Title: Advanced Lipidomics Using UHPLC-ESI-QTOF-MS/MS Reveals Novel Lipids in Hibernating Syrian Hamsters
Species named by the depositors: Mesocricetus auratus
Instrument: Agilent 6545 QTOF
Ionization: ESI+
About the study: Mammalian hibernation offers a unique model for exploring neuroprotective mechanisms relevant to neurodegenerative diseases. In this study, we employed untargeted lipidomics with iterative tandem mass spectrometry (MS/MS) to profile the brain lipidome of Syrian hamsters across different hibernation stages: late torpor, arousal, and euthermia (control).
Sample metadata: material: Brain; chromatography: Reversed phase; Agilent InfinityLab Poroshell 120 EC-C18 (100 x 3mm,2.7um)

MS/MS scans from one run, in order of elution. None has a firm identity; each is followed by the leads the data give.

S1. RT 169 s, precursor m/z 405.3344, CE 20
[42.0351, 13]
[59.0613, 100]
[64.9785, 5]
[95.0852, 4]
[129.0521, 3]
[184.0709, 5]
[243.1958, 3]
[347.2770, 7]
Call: Low-mass fragments fit 59.0613 C2H7N2+, 42.0351 C2H4N+. No formula scored well. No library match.

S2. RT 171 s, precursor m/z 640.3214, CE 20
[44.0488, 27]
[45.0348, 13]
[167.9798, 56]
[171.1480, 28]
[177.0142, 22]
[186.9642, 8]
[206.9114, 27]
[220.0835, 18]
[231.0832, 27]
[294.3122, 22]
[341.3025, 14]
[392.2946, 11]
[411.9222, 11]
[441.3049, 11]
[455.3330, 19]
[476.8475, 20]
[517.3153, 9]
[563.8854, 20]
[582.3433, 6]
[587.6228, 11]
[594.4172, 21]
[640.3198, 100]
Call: Low-mass fragments fit 45.0348 C2H5O+, 44.0488 C2H6N+. No formula scored well. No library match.

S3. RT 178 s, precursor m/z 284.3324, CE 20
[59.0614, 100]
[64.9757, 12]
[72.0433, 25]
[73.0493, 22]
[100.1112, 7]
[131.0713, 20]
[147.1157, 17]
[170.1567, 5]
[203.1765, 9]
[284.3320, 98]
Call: Low-mass fragments fit 100.1112 C6H14N+, 72.0433 C3H6NO+, 59.0614 C2H7N2+. No formula scored well. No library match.

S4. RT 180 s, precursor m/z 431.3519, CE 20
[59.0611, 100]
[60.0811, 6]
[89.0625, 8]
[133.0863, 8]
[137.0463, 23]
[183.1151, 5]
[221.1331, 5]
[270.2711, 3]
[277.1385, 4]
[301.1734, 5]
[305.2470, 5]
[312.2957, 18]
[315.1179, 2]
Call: Low-mass fragments fit 60.0811 C3H10N+, 59.0611 C2H7N2+. No formula scored well. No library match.

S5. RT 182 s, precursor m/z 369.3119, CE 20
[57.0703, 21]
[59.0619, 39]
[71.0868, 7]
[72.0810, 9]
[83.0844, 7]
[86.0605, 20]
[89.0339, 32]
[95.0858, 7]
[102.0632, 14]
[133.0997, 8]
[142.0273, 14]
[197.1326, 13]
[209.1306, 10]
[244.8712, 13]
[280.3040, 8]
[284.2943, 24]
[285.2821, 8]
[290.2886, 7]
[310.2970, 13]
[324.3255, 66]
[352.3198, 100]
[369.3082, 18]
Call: Low-mass fragments fit 86.0605 C4H8NO+, 83.0844 C6H11+, 72.0810 C4H10N+, 71.0868 C5H11+, 59.0619 C2H7N2+, 57.0703 C4H9+. No formula scored well. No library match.

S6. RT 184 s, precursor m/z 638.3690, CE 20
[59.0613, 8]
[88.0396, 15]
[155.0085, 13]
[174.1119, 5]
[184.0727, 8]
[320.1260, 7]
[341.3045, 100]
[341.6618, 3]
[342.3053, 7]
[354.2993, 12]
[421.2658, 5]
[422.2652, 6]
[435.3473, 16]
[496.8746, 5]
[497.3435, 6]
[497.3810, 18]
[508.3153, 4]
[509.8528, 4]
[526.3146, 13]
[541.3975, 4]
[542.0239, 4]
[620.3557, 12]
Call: Losses from the precursor: H2O to 620.3557. Formula candidates: C30H57NO11P+ 0.66. If right, neutral C30H56NO11P, [M+H]+. If C30H57NO11P+: main product ions: 620.3557 C30H55NO10P+, 526.3146 C24H49NO9P+, 497.3810 C29H53O6+, 435.3473 C27H47O4+, 422.2652 C20H41NO6P+, 354.2993 C21H40NO3+, 341.3045 C21H41O3+, 184.0727 C5H15NO4P+, 174.1119 C8H16NO3+, 155.0085 C3H8O5P+, 88.0396 C3H6NO2+. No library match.

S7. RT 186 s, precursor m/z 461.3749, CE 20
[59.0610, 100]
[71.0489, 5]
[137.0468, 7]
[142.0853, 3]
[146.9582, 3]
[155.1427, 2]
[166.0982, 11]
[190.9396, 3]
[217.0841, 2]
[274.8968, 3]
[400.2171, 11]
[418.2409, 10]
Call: Formula candidates: C28H49N2O3+ 0.56. If right, neutral C28H48N2O3, [M+H]+. If C28H49N2O3+: peaks explained: 71.0489 C4H7O+, 59.0610 C2H7N2+. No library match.

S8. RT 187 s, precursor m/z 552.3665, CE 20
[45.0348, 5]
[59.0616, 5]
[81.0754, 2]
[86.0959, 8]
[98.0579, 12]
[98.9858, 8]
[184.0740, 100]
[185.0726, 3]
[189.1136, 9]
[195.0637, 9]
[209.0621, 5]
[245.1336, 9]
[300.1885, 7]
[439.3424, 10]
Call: Low-mass fragments fit 86.0959 C5H12N+, 45.0348 C2H5O+. No formula scored well. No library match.

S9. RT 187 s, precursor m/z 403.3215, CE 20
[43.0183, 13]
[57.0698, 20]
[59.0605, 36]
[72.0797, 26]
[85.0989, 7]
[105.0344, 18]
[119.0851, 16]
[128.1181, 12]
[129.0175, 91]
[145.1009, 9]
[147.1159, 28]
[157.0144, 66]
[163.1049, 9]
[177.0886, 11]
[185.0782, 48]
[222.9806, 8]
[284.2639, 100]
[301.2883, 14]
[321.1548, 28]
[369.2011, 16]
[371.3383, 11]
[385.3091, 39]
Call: Losses from the precursor: H2O to 385.3091. Low-mass fragments fit 72.0797 C4H10N+, 59.0605 C2H7N2+, 57.0698 C4H9+, 43.0183 C2H3O+. No formula scored well. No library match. The spectrum may be mixed.

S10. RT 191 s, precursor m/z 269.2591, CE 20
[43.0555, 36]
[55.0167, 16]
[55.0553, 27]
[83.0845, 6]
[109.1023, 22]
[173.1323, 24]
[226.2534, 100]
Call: Losses from the precursor: HNCO to 226.2534. Formula candidates: C16H33N2O+ 0.86. If right, neutral C16H32N2O, [M+H]+. If C16H33N2O+: fragments: 226.2534 C15H32N+, 109.1023 C8H13+, 83.0845 C6H11+, 55.0553 C4H7+, 55.0167 C3H3O+, 43.0555 C3H7+. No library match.

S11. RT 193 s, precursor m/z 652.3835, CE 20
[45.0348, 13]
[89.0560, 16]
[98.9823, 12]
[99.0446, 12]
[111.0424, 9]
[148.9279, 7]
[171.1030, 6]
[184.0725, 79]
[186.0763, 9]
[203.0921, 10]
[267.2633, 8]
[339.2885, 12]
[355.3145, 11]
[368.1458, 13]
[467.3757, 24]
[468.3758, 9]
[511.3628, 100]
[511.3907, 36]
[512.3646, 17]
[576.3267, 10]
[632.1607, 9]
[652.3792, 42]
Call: Losses from the precursor: C2H8NO4P to 511.3628. Formula candidates: C31H59NO11P+ 0.74. If right, neutral C31H58NO11P, [M+H]+. If C31H59NO11P+: fragment formulas: 576.3267 C28H51NO9P+, 511.3907 C30H56O4P+, 511.3628 C29H51O7+, 468.3758 C24H55NO5P+, 467.3757 C28H51O5+, 368.1458 C14H27NO8P+, 339.2885 C21H39O3+, 203.0921 C9H15O5+, 184.0725 C5H15NO4P+, 171.1030 C9H15O3+, 111.0424 C6H7O2+, 99.0446 C5H7O2+, 98.9823 H4O4P+, 45.0348 C2H5O+. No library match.

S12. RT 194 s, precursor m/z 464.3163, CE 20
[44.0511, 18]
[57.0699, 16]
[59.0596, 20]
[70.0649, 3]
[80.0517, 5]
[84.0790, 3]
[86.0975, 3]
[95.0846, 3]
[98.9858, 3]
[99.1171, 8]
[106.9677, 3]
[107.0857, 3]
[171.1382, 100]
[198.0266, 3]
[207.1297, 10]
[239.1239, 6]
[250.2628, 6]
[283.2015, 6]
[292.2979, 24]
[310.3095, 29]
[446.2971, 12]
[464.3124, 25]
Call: Low-mass fragments fit 99.1171 C7H15+, 59.0596 C2H7N2+, 57.0699 C4H9+, 44.0511 C2H6N+. No formula scored well. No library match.

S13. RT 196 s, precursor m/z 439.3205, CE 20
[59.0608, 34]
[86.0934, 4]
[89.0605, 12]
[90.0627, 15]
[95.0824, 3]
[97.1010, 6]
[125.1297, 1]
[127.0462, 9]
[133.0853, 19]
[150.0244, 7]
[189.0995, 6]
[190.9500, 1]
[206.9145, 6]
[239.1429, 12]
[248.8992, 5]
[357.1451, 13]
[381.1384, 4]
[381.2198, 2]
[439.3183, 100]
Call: Ion formula probably C27H44NaO3+. Another ion of the same compound would help confirm this.

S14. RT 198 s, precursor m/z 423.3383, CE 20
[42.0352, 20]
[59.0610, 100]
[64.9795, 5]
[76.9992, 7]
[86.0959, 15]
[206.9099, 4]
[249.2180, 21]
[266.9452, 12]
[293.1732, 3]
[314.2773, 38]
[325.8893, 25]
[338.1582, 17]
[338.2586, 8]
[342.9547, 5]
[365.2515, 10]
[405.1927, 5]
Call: Low-mass fragments fit 86.0959 C5H12N+, 59.0610 C2H7N2+, 42.0352 C2H4N+. Commonly read as 86.0959 (leucine or isoleucine immonium), though other structures fit. No formula scored well. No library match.

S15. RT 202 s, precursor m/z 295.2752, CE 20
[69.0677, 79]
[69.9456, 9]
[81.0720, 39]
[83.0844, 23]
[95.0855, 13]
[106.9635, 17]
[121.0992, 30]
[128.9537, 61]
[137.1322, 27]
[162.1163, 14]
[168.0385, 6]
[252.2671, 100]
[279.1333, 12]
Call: Losses from the precursor: HNCO to 252.2671. Low-mass fragments fit 83.0844 C6H11+. No formula scored well. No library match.
